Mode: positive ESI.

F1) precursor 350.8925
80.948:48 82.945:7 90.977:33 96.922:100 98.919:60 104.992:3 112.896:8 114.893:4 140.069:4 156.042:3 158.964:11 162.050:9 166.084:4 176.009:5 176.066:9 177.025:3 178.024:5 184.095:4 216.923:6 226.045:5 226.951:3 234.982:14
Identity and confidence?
Reads as inorganic or metal-containing ion. It comes off at 15 s.

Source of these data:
Sample origin: Homo sapiens
Acquired on: Q Exactive
Study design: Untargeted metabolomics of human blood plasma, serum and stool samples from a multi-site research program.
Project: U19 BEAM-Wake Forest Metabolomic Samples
